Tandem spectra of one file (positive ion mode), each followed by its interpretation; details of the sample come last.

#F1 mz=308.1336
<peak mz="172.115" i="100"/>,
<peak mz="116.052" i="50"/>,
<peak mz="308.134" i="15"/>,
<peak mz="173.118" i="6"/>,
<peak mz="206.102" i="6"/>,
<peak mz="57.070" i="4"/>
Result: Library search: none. Formula candidates: C13H26NO3S2+ (100% of fragment height). Elutes at 509 s.

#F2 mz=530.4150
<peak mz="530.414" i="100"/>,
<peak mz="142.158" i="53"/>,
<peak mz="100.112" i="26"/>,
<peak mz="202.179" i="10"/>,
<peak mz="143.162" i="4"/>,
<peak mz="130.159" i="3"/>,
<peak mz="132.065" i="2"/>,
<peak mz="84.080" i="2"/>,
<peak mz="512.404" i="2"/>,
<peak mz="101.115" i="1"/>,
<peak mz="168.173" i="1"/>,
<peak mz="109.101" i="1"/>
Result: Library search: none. Formula candidates: C33H56NO4+ (81% of fragment height); C28H56N3O6+ (85% of fragment height). Under C33H56NO4+: main product ions: 202.179 C11H24NO2+, 142.158 C9H20N+, 132.065 C5H10NO3+, 130.159 C8H20N+, 100.112 C6H14N+. Elutes at 512 s.

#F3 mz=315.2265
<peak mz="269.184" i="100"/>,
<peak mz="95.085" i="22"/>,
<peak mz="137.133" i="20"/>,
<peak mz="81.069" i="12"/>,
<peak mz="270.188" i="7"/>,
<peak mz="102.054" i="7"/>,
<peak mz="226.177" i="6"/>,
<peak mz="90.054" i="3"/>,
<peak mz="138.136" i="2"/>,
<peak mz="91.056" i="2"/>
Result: C16H31N2O4+; most likely C16H30N2O4 as [M+H]+. No structure assigned. Estimated probability 0.74. Elutes at 512 s.
Peak assignments: 81.069: C6H9+; 95.085: C7H11+; 102.054: C4H8NO2+; 137.133: C10H17+; 269.184: C14H25N2O3+ (loss of C2H6O)
Chance of each structure for C16H30N2O4 [M+H]+: CCOC(=O)NCC1(C)CC(NC(=O)OCC)CC(C)(C)C1 0.47; CC1(C)CC(NCCC(=O)O)CC(C)(CNCCC(=O)O)C1 0.06; not listed 0.47

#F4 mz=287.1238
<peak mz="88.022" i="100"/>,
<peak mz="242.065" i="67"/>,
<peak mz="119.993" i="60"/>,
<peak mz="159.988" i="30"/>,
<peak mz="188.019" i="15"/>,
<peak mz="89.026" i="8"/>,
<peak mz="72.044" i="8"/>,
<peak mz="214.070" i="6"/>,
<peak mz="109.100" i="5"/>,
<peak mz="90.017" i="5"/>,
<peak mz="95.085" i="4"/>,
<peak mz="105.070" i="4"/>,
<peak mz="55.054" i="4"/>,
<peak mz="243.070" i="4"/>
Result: Ion formula probably C13H23N2OS2+. Estimated probability 0.82. Elutes at 512 s.
Peak assignments: 72.044: C3H6NO+; 88.022: C3H6NS+; 95.085: C7H11+; 105.070: C8H9+; 109.100: C8H13+; 119.993: C3H6NS2+; 159.988: C5H6NOS2+; 188.019: C7H10NOS2+ (loss of C6H13N); 214.070: C10H16NS2+ (loss of C3H7NO); 242.065: C11H16NOS2+ (loss of C2H7N)
Chance of each structure for C13H22N2OS2 [M+H]+: CN(C)C(=S)SCC(=O)NCCC1=CCCCC1 0.29; CC1CCCC(NC(=O)CSC2=NCCS2)C1C 0.21; not listed 0.50

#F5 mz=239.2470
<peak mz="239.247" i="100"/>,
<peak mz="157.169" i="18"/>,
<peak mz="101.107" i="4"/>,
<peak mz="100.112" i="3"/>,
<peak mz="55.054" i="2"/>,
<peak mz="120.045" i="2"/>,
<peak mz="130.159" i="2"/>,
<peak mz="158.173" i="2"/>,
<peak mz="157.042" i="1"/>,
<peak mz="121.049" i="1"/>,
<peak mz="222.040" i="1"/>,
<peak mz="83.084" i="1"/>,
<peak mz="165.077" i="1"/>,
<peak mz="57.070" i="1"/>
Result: C15H31N2+; most likely C15H30N2 as [M+H]+. No structure assigned. Estimated probability 0.83. Elutes at 514 s.
Peak assignments: 55.054: C4H7+; 57.070: C4H9+; 83.084: C6H11+; 100.112: C6H14N+; 101.107: C5H13N2+; 130.159: C8H20N+; 157.169: C9H21N2+ (loss of C6H10); 239.247: C15H31N2+ precursor
Chance of each structure for C15H30N2 [M+H]+: CCCCN(C=NC1CCCCC1)CCCC (in silico) 0.18; not listed 0.82

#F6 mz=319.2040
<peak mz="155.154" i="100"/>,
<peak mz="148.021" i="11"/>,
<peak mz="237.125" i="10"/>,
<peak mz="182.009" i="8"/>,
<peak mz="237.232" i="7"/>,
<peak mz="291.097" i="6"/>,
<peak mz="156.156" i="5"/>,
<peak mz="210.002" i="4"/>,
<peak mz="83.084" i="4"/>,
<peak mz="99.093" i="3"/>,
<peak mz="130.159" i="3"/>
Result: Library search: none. Formula candidates: C15H31N2O3S+ (74% of fragment height). Fragments with one fitting formula: 155.154 C9H19N2+. Elutes at 515 s.

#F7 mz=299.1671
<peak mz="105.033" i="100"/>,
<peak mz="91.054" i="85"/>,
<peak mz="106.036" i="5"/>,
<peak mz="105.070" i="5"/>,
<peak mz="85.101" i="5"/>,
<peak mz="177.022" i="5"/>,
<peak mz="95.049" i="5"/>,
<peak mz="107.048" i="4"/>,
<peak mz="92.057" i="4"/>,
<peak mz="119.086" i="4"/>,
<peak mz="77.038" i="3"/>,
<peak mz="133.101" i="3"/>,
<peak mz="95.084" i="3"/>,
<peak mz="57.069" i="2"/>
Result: Ion formula probably C16H27O3S+. A better scan would help confirm this. Estimated probability 0.70. Elutes at 521 s.
Peak assignments: 85.101: C6H13+; 91.054: C7H7+; 95.049: C6H7O+; 105.033: C7H5O+; 105.070: C8H9+; 107.048: C7H7O+
Chance of each structure for C16H26O3S [M+H]+: 4-decylbenzenesulfonic acid, CCCCCCCCCCc1ccc(S(=O)(=O)O)cc1 0.29; not listed 0.71

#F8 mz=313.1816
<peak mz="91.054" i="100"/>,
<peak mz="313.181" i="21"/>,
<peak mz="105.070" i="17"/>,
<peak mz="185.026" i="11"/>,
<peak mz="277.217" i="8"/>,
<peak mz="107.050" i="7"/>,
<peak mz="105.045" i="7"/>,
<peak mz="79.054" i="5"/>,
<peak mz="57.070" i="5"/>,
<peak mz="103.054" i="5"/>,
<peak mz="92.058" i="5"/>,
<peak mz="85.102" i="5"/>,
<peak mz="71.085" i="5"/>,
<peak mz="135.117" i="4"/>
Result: Likely 4-undecylbenzenesulfonic acid, CCCCCCCCCCCc1ccc(S(=O)(=O)O)cc1 or a close isomer (C17H28O3S, [M+H]+). Estimated probability 0.71. Elutes at 525 s.
Peak assignments: 57.070: C4H9+; 71.085: C5H11+; 79.054: C6H7+; 85.102: C6H13+; 91.054: C7H7+; 103.054: C8H7+; 105.070: C8H9+; 107.050: C7H7O+; 135.117: C10H15+; 185.026: C8H9O3S+; 313.181: C17H29O3S+ precursor
Chance of each structure for C17H28O3S [M+H]+: 4-undecylbenzenesulfonic acid, CCCCCCCCCCCc1ccc(S(=O)(=O)O)cc1 0.71; not listed 0.29

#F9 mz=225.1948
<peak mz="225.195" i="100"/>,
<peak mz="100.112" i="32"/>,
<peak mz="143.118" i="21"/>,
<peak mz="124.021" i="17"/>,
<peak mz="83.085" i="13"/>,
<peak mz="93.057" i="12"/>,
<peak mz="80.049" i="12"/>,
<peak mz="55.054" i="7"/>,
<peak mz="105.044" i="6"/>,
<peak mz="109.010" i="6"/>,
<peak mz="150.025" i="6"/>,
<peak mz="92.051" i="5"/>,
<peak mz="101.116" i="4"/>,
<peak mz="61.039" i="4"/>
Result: [M+H]+ of C13H24N2O; best candidate, uncertain: Dicyclohexylurea, O=C(NC1CCCCC1)NC1CCCCC1. Estimated probability 0.67. Elutes at 528 s.
Peak assignments: 55.054: C4H7+; 80.049: C5H6N+; 83.085: C6H11+; 93.057: C6H7N+•; 100.112: C6H14N+; 143.118: C7H15N2O+ (loss of C6H10); 225.195: C13H25N2O+ precursor
Chance of each structure for C13H24N2O [M+H]+: Dicyclohexylurea, O=C(NC1CCCCC1)NC1CCCCC1 0.67; 1-cyclohexyl-3-(cyclopentylmethyl)urea, O=C(NCC1CCCC1)NC1CCCCC1 0.04; not listed 0.29

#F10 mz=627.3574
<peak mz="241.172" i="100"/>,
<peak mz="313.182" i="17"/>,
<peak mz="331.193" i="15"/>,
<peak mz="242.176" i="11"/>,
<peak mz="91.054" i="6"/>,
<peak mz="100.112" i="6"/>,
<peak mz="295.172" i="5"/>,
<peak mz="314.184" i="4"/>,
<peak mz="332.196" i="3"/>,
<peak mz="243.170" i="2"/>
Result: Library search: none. No formula scored well. Fragments with one fitting formula: 100.112 C6H14N+, 91.054 C7H7+. Elutes at 529 s.

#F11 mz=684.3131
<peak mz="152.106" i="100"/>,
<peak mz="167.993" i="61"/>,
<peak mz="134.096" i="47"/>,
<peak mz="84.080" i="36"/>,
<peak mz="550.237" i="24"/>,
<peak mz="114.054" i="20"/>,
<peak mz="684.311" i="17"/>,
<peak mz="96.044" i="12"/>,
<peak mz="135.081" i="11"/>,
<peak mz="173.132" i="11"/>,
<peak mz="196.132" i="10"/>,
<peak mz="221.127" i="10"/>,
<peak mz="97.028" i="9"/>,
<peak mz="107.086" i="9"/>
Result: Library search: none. Formula candidates: C40H46NO9+ (94% of fragment height). Fragments with one fitting formula: 173.132 C13H17+, 135.081 C9H11O+, 134.096 C9H12N+, 114.054 C5H8NO2+, 107.086 C8H11+, 84.080 C5H10N+. Elutes at 532 s.

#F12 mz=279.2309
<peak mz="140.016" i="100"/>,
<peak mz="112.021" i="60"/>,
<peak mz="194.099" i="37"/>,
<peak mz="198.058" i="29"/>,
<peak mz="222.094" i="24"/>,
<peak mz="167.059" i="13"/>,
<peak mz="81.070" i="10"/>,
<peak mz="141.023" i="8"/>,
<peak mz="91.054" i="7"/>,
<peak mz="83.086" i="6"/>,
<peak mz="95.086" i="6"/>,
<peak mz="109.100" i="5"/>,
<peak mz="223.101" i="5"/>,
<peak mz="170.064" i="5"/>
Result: Ion formula C18H31O2+; adduct and structure open. Another ion of the same compound would help confirm this. Much of the strong signal is not assigned to this ion. Elutes at 535 s.

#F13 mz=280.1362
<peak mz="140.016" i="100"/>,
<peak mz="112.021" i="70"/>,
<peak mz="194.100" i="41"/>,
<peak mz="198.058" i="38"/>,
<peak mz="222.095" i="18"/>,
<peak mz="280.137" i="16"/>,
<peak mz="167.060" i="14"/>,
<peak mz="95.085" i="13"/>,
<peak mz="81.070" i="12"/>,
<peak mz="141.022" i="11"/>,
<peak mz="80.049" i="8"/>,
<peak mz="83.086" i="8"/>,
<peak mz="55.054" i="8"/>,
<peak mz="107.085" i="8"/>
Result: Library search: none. Formula candidates: C15H22NO2S+ (86% of fragment height). Fragments with one fitting formula: 107.085 C8H11+, 95.085 C7H11+, 83.086 C6H11+, 81.070 C6H9+, 80.049 C5H6N+, 55.054 C4H7+. Elutes at 535 s.

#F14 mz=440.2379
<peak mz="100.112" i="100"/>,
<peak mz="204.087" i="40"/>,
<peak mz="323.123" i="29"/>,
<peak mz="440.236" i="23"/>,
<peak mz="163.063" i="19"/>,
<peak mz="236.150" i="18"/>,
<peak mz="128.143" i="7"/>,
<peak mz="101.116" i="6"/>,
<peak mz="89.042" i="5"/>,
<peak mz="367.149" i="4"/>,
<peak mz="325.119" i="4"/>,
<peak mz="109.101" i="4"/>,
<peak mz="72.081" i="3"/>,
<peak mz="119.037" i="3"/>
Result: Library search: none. Formula candidates: C21H34N3O7+ (82% of fragment height). Fragments with one fitting formula: 128.143 C8H18N+, 100.112 C6H14N+. Elutes at 540 s.

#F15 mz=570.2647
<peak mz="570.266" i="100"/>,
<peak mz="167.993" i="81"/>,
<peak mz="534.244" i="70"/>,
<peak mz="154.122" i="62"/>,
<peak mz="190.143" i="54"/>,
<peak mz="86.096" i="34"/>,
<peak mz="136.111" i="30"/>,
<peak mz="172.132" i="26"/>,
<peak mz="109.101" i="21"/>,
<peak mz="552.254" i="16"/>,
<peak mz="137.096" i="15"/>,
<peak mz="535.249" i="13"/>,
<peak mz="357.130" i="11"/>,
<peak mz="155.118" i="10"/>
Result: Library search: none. Formula candidates: C26H40N3O11+ (98% of fragment height). Neutral losses: H2O to 552.254, 2 H2O to 534.244. Fragments with one fitting formula: 155.118 C8H15N2O+, 136.111 C9H14N+, 109.101 C8H13+, 86.096 C5H12N+. Elutes at 541 s.

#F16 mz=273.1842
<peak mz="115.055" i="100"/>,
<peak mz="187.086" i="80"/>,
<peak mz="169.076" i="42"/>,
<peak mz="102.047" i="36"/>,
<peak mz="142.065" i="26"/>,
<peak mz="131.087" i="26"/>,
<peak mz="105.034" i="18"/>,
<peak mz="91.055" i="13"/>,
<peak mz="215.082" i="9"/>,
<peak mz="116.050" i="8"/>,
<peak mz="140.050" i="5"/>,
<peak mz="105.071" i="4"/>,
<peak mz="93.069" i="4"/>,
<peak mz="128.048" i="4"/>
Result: Ion formula C18H25O2+; adduct and structure open. A better scan would help confirm this. Much of the strong signal is not assigned to this ion. Elutes at 544 s.

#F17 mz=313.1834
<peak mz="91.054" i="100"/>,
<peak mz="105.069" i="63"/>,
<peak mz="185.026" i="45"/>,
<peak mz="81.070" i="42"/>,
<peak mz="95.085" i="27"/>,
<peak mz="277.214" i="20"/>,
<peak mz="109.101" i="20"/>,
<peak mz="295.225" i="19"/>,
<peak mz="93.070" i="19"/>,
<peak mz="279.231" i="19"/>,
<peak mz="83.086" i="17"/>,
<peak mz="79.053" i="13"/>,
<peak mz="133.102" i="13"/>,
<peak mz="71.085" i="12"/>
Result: Tentatively 4-undecylbenzenesulfonic acid, CCCCCCCCCCCc1ccc(S(=O)(=O)O)cc1 or a related isomer (C17H28O3S, [M+H]+). A better scan would help confirm this. Estimated probability 0.65. Elutes at 547 s.
Peak assignments: 71.085: C5H11+; 79.053: C6H7+; 81.070: C6H9+; 83.086: C6H11+; 91.054: C7H7+; 93.070: C7H9+; 95.085: C7H11+; 105.069: C8H9+; 109.101: C8H13+; 133.102: C10H13+; 185.026: C8H9O3S+
Chance of each structure for C17H28O3S [M+H]+: 4-undecylbenzenesulfonic acid, CCCCCCCCCCCc1ccc(S(=O)(=O)O)cc1 0.65; not listed 0.35

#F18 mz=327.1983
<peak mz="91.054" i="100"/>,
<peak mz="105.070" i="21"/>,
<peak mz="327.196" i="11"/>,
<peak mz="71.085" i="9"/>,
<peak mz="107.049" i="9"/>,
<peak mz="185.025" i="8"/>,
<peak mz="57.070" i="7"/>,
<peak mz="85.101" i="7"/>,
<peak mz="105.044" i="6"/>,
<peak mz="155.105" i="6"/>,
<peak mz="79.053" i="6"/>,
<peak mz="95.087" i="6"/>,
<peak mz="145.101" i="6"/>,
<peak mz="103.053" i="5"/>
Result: Likely Dodecylbenzenesulfonic acid, CCCCCCCCCCCCc1ccc(S(=O)(=O)O)cc1 or a close isomer (C18H30O3S, [M+H]+). Likely class: Benzene and substituted derivatives. Estimated probability 0.84. Elutes at 553 s.
Peak assignments: 57.070: C4H9+; 71.085: C5H11+; 79.053: C6H7+; 85.101: C6H13+; 91.054: C7H7+; 105.070: C8H9+; 107.049: C7H7O+; 145.101: C11H13+; 185.025: C8H9O3S+; 327.196: C18H31O3S+ precursor
Chance of each structure for C18H30O3S [M+H]+: Dodecylbenzenesulfonic acid, CCCCCCCCCCCCc1ccc(S(=O)(=O)O)cc1 0.84; not listed 0.16

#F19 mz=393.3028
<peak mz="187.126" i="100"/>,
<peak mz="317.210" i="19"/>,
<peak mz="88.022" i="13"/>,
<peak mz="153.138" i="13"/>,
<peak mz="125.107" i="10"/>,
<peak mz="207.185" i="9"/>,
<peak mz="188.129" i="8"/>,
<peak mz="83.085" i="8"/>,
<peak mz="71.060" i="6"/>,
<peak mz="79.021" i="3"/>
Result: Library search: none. No formula scored well. Fragments with one fitting formula: 153.138 C9H17N2+, 125.107 C7H13N2+, 83.085 C6H11+, 71.060 C3H7N2+. Elutes at 555 s.

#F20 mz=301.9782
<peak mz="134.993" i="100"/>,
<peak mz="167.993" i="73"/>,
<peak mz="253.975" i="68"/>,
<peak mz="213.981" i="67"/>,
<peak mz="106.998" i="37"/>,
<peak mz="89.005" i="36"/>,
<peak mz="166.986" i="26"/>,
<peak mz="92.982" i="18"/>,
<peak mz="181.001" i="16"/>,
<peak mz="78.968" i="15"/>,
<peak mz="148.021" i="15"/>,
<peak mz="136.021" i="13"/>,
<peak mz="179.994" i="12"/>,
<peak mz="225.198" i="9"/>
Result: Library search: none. Formula candidates: C10H8NO6S2+ (94% of fragment height). If right, neutral C10H7NO6S2, [M+H]+. Under C10H8NO6S2+: peaks explained: 213.981 C7H4NO5S+, 148.021 C8H6NS+, 136.021 C7H6NS+, 78.968 CH3S2+. Neutral losses: CH4S to 253.975. Elutes at 555 s.

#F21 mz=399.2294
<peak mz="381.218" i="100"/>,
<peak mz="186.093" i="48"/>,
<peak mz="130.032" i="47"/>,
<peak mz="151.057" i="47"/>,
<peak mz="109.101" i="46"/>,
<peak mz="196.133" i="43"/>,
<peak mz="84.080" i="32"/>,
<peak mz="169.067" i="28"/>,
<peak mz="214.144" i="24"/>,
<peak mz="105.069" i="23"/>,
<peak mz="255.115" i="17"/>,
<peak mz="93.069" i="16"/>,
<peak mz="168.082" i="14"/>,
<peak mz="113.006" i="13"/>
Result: Ion formula probably C20H35N2O4S+. Estimated probability 0.64. Elutes at 558 s.
Peak assignments: 84.080: C5H10N+; 93.069: C7H9+; 105.069: C8H9+; 109.101: C8H13+; 130.032: C5H8NOS+; 151.057: C9H11S+; 169.067: C9H13OS+; 186.093: C9H16NOS+; 196.133: C11H18NO2+; 214.144: C11H20NO3+; 255.115: C12H19N2O2S+; 381.218: C20H33N2O3S+ (loss of H2O)

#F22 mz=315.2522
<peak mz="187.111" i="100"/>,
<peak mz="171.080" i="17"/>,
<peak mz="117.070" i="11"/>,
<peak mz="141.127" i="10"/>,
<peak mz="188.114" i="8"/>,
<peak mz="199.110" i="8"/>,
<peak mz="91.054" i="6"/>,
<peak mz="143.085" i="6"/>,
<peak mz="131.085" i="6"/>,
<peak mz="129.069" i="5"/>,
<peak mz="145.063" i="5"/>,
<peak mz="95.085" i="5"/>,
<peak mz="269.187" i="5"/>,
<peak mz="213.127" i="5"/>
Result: C18H35O4+; most likely C18H34O4 as [M+H]+. No structure assigned. Elutes at 561 s.

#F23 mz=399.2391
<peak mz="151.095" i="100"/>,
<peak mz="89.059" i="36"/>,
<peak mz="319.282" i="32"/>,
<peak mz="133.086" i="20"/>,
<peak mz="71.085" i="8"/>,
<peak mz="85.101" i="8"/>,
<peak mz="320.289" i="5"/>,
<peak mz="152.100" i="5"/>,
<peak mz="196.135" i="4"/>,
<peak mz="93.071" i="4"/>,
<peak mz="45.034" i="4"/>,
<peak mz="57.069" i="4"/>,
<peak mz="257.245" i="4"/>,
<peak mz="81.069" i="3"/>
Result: Tentatively 2-[2-(2-dodecoxyethoxy)ethoxy]ethyl hydrogen sulfate, CCCCCCCCCCCCOCCOCCOCCOS(=O)(=O)O or a related isomer (C18H38O7S, [M+H]+). Estimated probability 0.59. Elutes at 562 s.
Peak assignments: 45.034: C2H5O+; 57.069: C4H9+; 71.085: C5H11+; 85.101: C6H13+; 89.059: C4H9O2+; 133.086: C6H13O3+; 151.095: C6H15O4+; 319.282: C18H39O4+ (loss of SO3)
Chance of each structure for C18H38O7S [M+H]+: 2-[2-(2-dodecoxyethoxy)ethoxy]ethyl hydrogen sulfate, CCCCCCCCCCCCOCCOCCOCCOS(=O)(=O)O 0.59; not listed 0.41

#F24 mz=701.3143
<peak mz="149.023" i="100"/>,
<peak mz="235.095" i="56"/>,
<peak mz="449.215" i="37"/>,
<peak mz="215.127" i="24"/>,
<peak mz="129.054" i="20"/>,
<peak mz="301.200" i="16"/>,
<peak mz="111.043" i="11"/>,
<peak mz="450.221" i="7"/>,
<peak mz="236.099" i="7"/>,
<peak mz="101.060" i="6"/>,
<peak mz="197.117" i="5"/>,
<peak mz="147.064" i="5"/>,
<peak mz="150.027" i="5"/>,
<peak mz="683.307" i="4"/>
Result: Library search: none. Formula candidates: C37H49O13+ (93% of fragment height); C38H45N4O9+ (100% of fragment height). If right, neutral C37H48O13, [M+H]+. Under C37H49O13+: main product ions: 683.307 C37H47O12+, 449.215 C24H33O8+, 301.200 C16H29O5+, 235.095 C13H15O4+, 215.127 C11H19O4+, 197.117 C11H17O3+, 149.023 C8H5O3+, 147.064 C6H11O4+, 129.054 C6H9O3+, 111.043 C6H7O2+, 101.060 C5H9O2+. Elutes at 566 s.

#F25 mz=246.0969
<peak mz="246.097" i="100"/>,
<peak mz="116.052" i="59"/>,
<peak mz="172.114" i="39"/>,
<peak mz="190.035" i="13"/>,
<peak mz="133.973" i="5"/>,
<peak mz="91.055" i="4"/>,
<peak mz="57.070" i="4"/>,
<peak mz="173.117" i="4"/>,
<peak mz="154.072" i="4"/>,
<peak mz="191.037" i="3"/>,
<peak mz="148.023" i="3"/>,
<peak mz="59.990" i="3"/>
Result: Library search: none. Formula candidates: C11H20NOS2+ (77% of fragment height). If right, neutral C11H19NOS2, [M+H]+. Under C11H20NOS2+: peaks explained: 190.035 C7H12NOS2+, 172.114 C9H18NS+, 133.973 C3H4NOS2+, 116.052 C5H10NS+, 91.055 C7H7+, 59.990 CH2NS+, 57.070 C4H9+. Neutral losses: C4H8 to 190.035. Elutes at 568 s.

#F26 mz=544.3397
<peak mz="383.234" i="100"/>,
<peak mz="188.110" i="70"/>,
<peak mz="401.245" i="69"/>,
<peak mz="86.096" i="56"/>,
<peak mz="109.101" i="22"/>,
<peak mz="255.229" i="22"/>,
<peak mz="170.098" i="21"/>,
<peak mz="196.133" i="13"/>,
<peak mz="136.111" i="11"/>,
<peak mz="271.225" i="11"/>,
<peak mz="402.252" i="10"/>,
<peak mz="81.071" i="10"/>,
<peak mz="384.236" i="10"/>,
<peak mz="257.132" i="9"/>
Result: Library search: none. No formula scored well. Fragments with one fitting formula: 109.101 C8H13+, 86.096 C5H12N+, 81.071 C6H9+. Elutes at 569 s.

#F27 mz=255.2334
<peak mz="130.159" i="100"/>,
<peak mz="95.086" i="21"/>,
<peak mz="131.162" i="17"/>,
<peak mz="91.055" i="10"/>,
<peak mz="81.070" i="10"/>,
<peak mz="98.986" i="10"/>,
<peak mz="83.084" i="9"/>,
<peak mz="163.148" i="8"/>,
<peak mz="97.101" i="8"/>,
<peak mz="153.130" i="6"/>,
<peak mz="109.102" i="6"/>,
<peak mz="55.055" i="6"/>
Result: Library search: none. No formula scored well. Fragments with one fitting formula: 97.101 C7H13+, 95.086 C7H11+, 81.070 C6H9+, 55.055 C4H7+. Elutes at 571 s.

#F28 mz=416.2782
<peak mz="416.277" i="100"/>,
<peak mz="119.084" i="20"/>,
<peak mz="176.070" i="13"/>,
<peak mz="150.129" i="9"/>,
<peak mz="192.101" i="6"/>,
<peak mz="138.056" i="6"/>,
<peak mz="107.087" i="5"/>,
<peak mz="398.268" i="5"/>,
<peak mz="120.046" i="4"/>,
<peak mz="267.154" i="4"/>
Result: Ion formula probably C25H38NO4+. Estimated probability 0.85. Elutes at 572 s.
Peak assignments: 119.084: C9H11+; 176.070: C10H10NO2+; 192.101: C11H14NO2+; 398.268: C25H36NO3+ (loss of H2O); 416.277: C25H38NO4+ precursor

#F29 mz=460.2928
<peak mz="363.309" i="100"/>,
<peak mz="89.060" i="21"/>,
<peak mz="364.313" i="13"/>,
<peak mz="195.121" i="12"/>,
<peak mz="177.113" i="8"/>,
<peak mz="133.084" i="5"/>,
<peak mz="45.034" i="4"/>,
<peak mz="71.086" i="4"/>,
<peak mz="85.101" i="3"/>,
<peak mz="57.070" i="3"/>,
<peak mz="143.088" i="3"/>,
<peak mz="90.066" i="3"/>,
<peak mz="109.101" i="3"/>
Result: Tentatively CCCCCCCCCCCCOCCOCCOCCOCCOS(=O)(=O)O or a related isomer (C20H42O8S, [M+NH4]+). Likely class: Organic sulfuric acids and derivatives. Estimated probability 0.62. Elutes at 576 s.
Peak assignments: 45.034: C2H5O+; 89.060: C4H9O2+; 177.113: C8H17O4+; 195.121: C8H19O5+; 363.309: C20H43O5+ (loss of H3NO3S)
Chance of each structure for C20H42O8S [M+NH4]+: CCCCCCCCCCCCOCCOCCOCCOCCOS(=O)(=O)O 0.62; not listed 0.38

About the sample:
Source: Streptomyces sp. BRA-346
Acquired on: ESI-qQTOF Impact II
Treatment: procaine
Medium: A1 medium
Dose: 100 uM
Study: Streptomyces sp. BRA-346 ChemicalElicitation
